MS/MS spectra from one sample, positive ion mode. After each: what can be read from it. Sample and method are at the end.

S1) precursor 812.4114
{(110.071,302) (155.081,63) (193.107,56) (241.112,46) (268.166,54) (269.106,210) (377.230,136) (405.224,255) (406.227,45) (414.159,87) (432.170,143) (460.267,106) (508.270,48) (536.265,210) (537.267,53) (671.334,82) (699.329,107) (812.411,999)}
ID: Small ions: 155.081 C7H11N2O2+, 110.071 C5H8N3+. RT 379 s.

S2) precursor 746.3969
{(110.071,97)[C5H8N3+] (162.102,61)[C9H12N3+] (183.149,64)[C10H19N2O+] (211.143,95)[C11H19N2O2+] (252.134,59)[C12H18N3O3+] (264.145,80)[C12H18N5O2+] (269.160,78) (292.140,125) (361.198,265)[C17H25N6O3+] (362.201,61) (368.013,55) (389.192,344)[C18H25N6O4+] (390.195,61) (486.246,43) (571.335,56) (599.329,48)[C29H43N8O6+] (718.404,72)[C37H52N9O6+] (746.399,999)[C38H52N9O7+ precursor]}
ID: [M+H]+ of C38H51N9O7; a weak lead is CC(C)CC1NC(=O)C2CCCN2C(=O)C(Cc2cnc[nH]2)NC(=O)CNC(=O)C2CCCN2C(=O)C2CCCN2C(=O)C(Cc2ccccc2)NC1=O or something close to it. Class: Carboxylic acids and derivatives. RT 381 s.
Structure candidates for C38H51N9O7 [M+H]+, most likely first: CC(C)CC1NC(=O)C2CCCN2C(=O)C(Cc2cnc[nH]2)NC(=O)CNC(=O)C2CCCN2C(=O)C2CCCN2C(=O)C(Cc2ccccc2)NC1=O, p=0.36 | CCC(C)C1NC(=O)C2CCCN2C(=O)C(Cc2c[nH]cn2)NC(=O)CNC(=O)C2CCCN2C(=O)C2CCCN2C(=O)C(Cc2ccccc2)NC1=O (in silico), p=0.05 | none of these, p=0.59

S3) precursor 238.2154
{(70.065,22)[C4H8N+] (81.070,26)[C6H9+] (95.086,25)[C7H11+] (96.081,87)[C6H10N+] (110.096,23)[C7H12N+] (194.190,173)[C13H24N+] (208.187,62) (208.204,24) (210.185,39)[C13H24NO+] (216.202,67) (222.185,93)[C14H24NO+] (222.221,31) (224.201,23)[C14H26NO+] (230.200,169) (231.190,92) (236.201,23) (236.217,23) (238.216,999)[C15H28NO+ precursor]}
ID: C15H28NO+; most likely C15H27NO as [M+H]+. No structure assigned. RT 382 s.

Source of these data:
Sample origin: Stylissa (sponge)
Study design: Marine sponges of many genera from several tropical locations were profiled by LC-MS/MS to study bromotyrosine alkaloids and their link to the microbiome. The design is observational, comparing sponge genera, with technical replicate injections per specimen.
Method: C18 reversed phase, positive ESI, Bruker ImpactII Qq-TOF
Extract: dichloromethane-methanol (1:1)
Setting: Guam
Material: frozen sponge tissue
Study: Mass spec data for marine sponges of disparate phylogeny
